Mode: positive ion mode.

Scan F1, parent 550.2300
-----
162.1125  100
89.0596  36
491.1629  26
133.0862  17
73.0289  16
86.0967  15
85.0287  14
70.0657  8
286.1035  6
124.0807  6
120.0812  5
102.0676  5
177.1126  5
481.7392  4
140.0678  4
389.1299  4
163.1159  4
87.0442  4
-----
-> By mass alone: 162.1125 C7H16NO3+, 133.0862 C6H13O3+, 120.0812 C8H10N+, 89.0596 C4H9O2+, 86.0967 C5H12N+, 85.0287 C4H5O2+, 73.0289 C3H5O2+, 70.0657 C4H8N+. RT 4.9 min.

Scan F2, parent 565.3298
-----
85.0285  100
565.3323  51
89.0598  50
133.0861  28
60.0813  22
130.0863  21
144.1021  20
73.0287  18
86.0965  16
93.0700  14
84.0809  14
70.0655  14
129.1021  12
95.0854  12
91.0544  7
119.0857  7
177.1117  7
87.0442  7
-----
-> By mass alone: 144.1021 C7H14NO2+, 133.0861 C6H13O3+, 130.0863 C6H12NO2+, 129.1021 C6H13N2O+, 119.0857 C9H11+, 95.0854 C7H11+, 93.0700 C7H9+, 91.0544 C7H7+, 89.0598 C4H9O2+, 87.0442 C4H7O2+, 86.0965 C5H12N+, 85.0285 C4H5O2+, 84.0809 C5H10N+, 73.0287 C3H5O2+, 70.0655 C4H8N+, 60.0813 C3H10N+. Ranked ion formulas (unconfirmed): C30H49N2O6S+ (score 0.12, explains 97%). RT 4.9 min.

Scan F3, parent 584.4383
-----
129.1023  100 [C6H13N2O+]
186.1238  42 [C8H16N3O2+]
84.0809  29 [C5H10N+]
584.4379  16 [precursor]
85.0285  7 [C4H5O2+]
89.0597  6
260.1974  5 [C12H26N3O3+]
133.0858  4
141.1022  3
73.0287  3
317.2175  3
299.1386  3
130.1059  3
169.0974  3
435.3318  2
253.1334  2
-----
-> Ion C30H58N5O6+, likely [M+H]+ of C30H57N5O6; structure open. Estimated probability 0.90. RT 5.6 min.

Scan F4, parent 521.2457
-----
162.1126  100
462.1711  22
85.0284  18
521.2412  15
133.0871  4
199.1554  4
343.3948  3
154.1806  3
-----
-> By mass alone: 162.1126 C7H16NO3+, 85.0284 C4H5O2+. Ranked ion formulas (unconfirmed): C21H37N4O11+ (score 0.13, explains 79%). RT 5.6 min.

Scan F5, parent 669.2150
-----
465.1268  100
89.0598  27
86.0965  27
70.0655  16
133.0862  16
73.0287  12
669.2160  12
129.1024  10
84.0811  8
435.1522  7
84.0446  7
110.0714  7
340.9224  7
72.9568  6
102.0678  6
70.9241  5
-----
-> By mass alone: 133.0862 C6H13O3+, 129.1024 C6H13N2O+, 110.0714 C5H8N3+, 89.0598 C4H9O2+, 86.0965 C5H12N+, 84.0811 C5H10N+, 84.0446 C4H6NO+, 73.0287 C3H5O2+, 70.0655 C4H8N+. RT 5.0 min.

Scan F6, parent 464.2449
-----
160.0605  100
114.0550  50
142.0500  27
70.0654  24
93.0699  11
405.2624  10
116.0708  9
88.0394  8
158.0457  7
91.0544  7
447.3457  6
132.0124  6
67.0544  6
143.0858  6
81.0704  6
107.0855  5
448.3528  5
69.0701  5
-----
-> By mass alone: 160.0605 C6H10NO4+, 143.0858 C11H11+, 142.0500 C6H8NO3+, 116.0708 C5H10NO2+, 114.0550 C5H8NO2+, 107.0855 C8H11+, 93.0699 C7H9+, 91.0544 C7H7+, 88.0394 C3H6NO2+, 81.0704 C6H9+, 70.0654 C4H8N+, 69.0701 C5H9+, 67.0544 C5H7+. Ranked ion formulas (unconfirmed): C25H38NO5S+ (score 0.09, explains 82%). RT 5.3 min.

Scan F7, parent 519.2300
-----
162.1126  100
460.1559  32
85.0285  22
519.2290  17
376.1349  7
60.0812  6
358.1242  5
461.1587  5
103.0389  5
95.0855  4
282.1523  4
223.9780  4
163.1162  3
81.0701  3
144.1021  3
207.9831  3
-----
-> Precursor loses C3H9N to 460.1559. By mass alone: 162.1126 C7H16NO3+, 103.0389 C4H7O3+, 85.0285 C4H5O2+, 60.0812 C3H10N+. RT 5.0 min.

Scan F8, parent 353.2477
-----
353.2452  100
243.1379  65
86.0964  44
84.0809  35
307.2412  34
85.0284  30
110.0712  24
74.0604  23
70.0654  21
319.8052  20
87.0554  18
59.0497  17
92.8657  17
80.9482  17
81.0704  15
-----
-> By mass alone: 110.0712 C5H8N3+, 87.0554 C3H7N2O+, 86.0964 C5H12N+, 85.0284 C4H5O2+, 84.0809 C5H10N+, 81.0704 C6H9+, 74.0604 C3H8NO+, 70.0654 C4H8N+, 59.0497 C3H7O+. RT 4.7 min.

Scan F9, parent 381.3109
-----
336.1994  100
363.3014  94 [C22H39N2O2+ loss of H2O]
132.0114  94
308.1672  79
130.0863  46 [C6H12NO2+]
72.0811  39 [C4H10N+]
346.2742  37 [C22H36NO2+ loss of H2O + NH3]
381.3133  30 [precursor]
292.2261  24
86.0059  24
95.0856  23 [C7H11+]
262.1631  22
119.0858  20 [C9H11+]
69.0703  20 [C5H9+]
93.0700  20 [C7H9+]
67.0546  20 [C5H7+]
81.0702  18 [C6H9+]
79.0544  18 [C6H7+]
-----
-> Best ion formula, uncertain: C22H41N2O3+. Estimated probability 0.52. RT 4.9 min.

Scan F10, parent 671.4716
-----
129.1023  100 [C6H13N2O+]
186.1240  57 [C8H16N3O2+]
84.0809  35 [C5H10N+]
89.0596  20
70.0653  9 [C4H8N+]
86.0964  9 [C5H12N+]
262.9214  9
120.0806  8 [C8H10N+]
133.0857  8
73.0286  8 [C3H5O2+]
166.0621  6
270.0703  5
130.1067  5
466.9968  5
570.9053  5
204.0479  5
338.0908  5
-----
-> Ion C33H63N6O8+, likely [M+H]+ of C33H62N6O8; structure open. Estimated probability 0.81. RT 5.4 min.

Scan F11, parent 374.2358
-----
193.1955  100 [C14H25+]
81.0701  73 [C6H9+]
90.9767  63
95.0856  61 [C7H11+]
217.1949  53 [C16H25+]
109.1008  52 [C8H13+]
69.0702  52 [C5H9+]
97.1011  47 [C7H13+]
121.1010  34 [C9H13+]
83.0854  34 [C6H11+]
235.2049  30 [C16H27O+]
133.1010  28 [C10H13+]
119.0858  25 [C9H11+]
147.1166  25 [C11H15+]
137.1325  17 [C10H17+]
374.2365  17 [precursor]
67.0546  16 [C5H7+]
357.2098  16 [C19H33O4S+ loss of NH3]
-----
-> Ion C19H36NO4S+, likely [M+H]+ of C19H35NO4S; structure open. Estimated probability 0.81. RT 5.4 min.
Structure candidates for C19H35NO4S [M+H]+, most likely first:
10% CCCCCCC=CCCCCCC(CC(=O)O)SCC(N)C(=O)O (in silico)
90% something else

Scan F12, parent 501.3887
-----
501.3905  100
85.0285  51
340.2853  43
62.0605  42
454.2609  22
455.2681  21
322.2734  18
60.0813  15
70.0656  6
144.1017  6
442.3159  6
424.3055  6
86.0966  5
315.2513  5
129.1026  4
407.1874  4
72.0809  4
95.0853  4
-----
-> Precursor loses C3H9N to 442.3159. By mass alone: 144.1017 C7H14NO2+, 129.1026 C6H13N2O+, 95.0853 C7H11+, 86.0966 C5H12N+, 85.0285 C4H5O2+, 72.0809 C4H10N+, 70.0656 C4H8N+, 62.0605 C2H8NO+, 60.0813 C3H10N+. Ranked ion formulas (unconfirmed): C27H53N2O6+ (score 0.15, explains 74%). RT 4.9 min.

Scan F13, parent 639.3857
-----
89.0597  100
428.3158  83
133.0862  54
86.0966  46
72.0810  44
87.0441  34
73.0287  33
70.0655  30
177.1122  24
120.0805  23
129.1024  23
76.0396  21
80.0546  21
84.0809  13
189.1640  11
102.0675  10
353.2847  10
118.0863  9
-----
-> By mass alone: 133.0862 C6H13O3+, 129.1024 C6H13N2O+, 120.0805 C8H10N+, 118.0863 C5H12NO2+, 89.0597 C4H9O2+, 87.0441 C4H7O2+, 86.0966 C5H12N+, 84.0809 C5H10N+, 76.0396 C2H6NO2+, 73.0287 C3H5O2+, 72.0810 C4H10N+, 70.0655 C4H8N+. Ranked ion formulas (unconfirmed): C33H55N2O10+ (score 0.12, explains 96%). RT 5.1 min.

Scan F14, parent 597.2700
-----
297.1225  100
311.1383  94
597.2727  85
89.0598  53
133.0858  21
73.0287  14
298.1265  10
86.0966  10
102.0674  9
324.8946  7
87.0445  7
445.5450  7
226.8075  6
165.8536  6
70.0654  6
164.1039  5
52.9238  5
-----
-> By mass alone: 133.0858 C6H13O3+, 89.0598 C4H9O2+, 87.0445 C4H7O2+, 86.0966 C5H12N+, 73.0287 C3H5O2+, 70.0654 C4H8N+. RT 5.5 min.

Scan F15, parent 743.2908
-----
457.1614  100 [C23H25N2O8+]
299.1387  84 [C17H19N2O3+]
227.1178  45 [C14H15N2O+]
241.1340  31 [C15H17N2O+]
281.1279  31 [C17H17N2O2+]
89.0596  13
287.1404  13
86.0967  12 [C5H12N+]
253.1330  12 [C16H17N2O+]
617.8507  8
133.0855  7
70.0654  7 [C4H8N+]
97.0285  7 [C5H5O2+]
271.1434  7 [C16H19N2O2+]
110.0716  7 [C5H8N3+]
387.1810  7
321.1438  7 [C16H21N2O5+]
415.1541  7
-----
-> Best ion formula, uncertain: C39H43N4O11+. Estimated probability 0.77. RT 5.2 min.

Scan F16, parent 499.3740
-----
499.3746  100 [precursor]
62.0605  45 [C2H8NO+]
338.2686  41 [C20H36NO3+]
85.0285  33 [C4H5O2+]
320.2581  20 [C20H34NO2+]
60.0812  19 [C3H10N+]
422.2903  11 [C24H40NO5+ loss of C3H11NO]
277.2157  10 [C18H29O2+]
121.1013  10 [C9H13+]
86.0966  9 [C5H12N+]
226.9518  9
135.1171  9 [C10H15+]
440.3013  9 [C24H42NO6+ loss of C3H9N]
144.1022  8 [C7H14NO2+]
70.0654  8 [C4H8N+]
95.0857  6 [C7H11+]
90.9765  6
158.9643  4
-----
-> Ion C27H51N2O6+, likely [M+H]+ of C27H50N2O6; structure open. Estimated probability 0.89. RT 4.7 min.

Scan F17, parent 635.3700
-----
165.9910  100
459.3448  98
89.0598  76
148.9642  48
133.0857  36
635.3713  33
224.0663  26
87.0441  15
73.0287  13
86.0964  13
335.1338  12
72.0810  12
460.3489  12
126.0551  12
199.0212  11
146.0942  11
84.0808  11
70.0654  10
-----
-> By mass alone: 133.0857 C6H13O3+, 126.0551 C6H8NO2+, 89.0598 C4H9O2+, 87.0441 C4H7O2+, 86.0964 C5H12N+, 84.0808 C5H10N+, 73.0287 C3H5O2+, 72.0810 C4H10N+, 70.0654 C4H8N+. RT 5.1 min.

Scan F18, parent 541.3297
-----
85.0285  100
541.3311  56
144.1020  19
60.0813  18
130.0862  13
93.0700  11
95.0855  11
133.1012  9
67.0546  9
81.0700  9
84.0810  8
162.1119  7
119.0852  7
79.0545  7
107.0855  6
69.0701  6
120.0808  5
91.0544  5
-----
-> By mass alone: 144.1020 C7H14NO2+, 133.1012 C10H13+, 130.0862 C6H12NO2+, 120.0808 C8H10N+, 119.0852 C9H11+, 107.0855 C8H11+, 95.0855 C7H11+, 93.0700 C7H9+, 85.0285 C4H5O2+, 84.0810 C5H10N+, 81.0700 C6H9+, 79.0545 C6H7+, 69.0701 C5H9+, 67.0546 C5H7+, 60.0813 C3H10N+. Ranked ion formulas (unconfirmed): C28H49N2O6S+ (score 0.32, explains 100%). RT 4.8 min.

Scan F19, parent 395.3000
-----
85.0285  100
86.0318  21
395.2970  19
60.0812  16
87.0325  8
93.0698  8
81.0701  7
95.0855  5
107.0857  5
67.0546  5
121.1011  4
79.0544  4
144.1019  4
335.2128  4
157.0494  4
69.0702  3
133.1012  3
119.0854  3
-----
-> By mass alone: 95.0855 C7H11+, 93.0698 C7H9+, 85.0285 C4H5O2+, 81.0701 C6H9+, 60.0812 C3H10N+. RT 5.6 min.

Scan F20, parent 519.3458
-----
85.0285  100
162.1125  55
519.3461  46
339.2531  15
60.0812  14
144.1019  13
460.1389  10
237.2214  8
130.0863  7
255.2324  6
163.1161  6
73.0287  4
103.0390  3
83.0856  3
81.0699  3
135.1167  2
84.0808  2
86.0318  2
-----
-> By mass alone: 162.1125 C7H16NO3+, 144.1019 C7H14NO2+, 130.0863 C6H12NO2+, 85.0285 C4H5O2+, 60.0812 C3H10N+. Ranked ion formulas (unconfirmed): C26H51N2O6S+ (score 0.49, explains 88%). RT 5.1 min.

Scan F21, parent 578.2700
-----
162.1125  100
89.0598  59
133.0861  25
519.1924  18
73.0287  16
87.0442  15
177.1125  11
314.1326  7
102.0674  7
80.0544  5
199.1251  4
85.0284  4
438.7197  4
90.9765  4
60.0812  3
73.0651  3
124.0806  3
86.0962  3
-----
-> By mass alone: 162.1125 C7H16NO3+, 133.0861 C6H13O3+, 89.0598 C4H9O2+, 87.0442 C4H7O2+, 73.0287 C3H5O2+. Ranked ion formulas (unconfirmed): C28H40N3O10+ (score 0.18, explains 75%). RT 5.5 min.

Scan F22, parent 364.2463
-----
305.1718  100 [C16H26NaO4+ loss of C3H9N]
85.0285  50 [C4H5O2+]
364.2475  25 [precursor]
107.0106  18 [C4H4NaO2+]
90.9766  11
306.1767  6
161.1322  4
206.9294  3
91.0545  3
72.0812  3
251.1397  3
154.9091  3
119.0858  3
350.7612  3
60.0814  2
78.0628  2
59.9247  2
-----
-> A weak lead: CAR 12:1, C19H35NO4, [M+Na]+. Another ion of the same compound would help confirm this. Estimated probability 0.63. RT 5.0 min.

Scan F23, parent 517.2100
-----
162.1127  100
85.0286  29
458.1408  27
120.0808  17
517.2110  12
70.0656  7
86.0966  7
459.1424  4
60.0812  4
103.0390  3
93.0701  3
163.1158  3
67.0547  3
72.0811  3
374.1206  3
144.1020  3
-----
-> By mass alone: 162.1127 C7H16NO3+, 120.0808 C8H10N+, 86.0966 C5H12N+, 85.0286 C4H5O2+, 70.0656 C4H8N+. RT 4.7 min.

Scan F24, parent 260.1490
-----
113.0598  100 [C6H9O2+]
243.1416  67
156.1750  60
87.0264  34
95.0856  32 [C7H11+]
214.1627  32
81.0701  31 [C6H9+]
76.0218  18
83.0859  15 [C6H11+]
67.0547  13 [C5H7+]
69.0702  12 [C5H9+]
101.0420  11
55.0548  10 [C4H7+]
58.9955  10
116.0528  9
62.9822  9
105.0005  9
86.9900  9
-----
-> Best ion formula, uncertain: C12H22NO5+. Estimated probability 0.80. RT 4.7 min.

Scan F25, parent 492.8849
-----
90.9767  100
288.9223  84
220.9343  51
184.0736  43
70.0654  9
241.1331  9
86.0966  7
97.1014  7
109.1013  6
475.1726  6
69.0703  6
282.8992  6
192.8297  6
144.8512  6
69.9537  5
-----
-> Reads as inorganic or metal-containing ion. Estimated probability 0.80. RT 5.4 min.

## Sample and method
Organism: Homo sapiens
MS platform: Q Exactive
Preparation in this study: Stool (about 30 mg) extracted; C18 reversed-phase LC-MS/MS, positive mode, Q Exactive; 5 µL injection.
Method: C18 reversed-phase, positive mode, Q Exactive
Clinical group: inflammatory bowel disease
Material: feces
Title: SEED - Hyperbaric
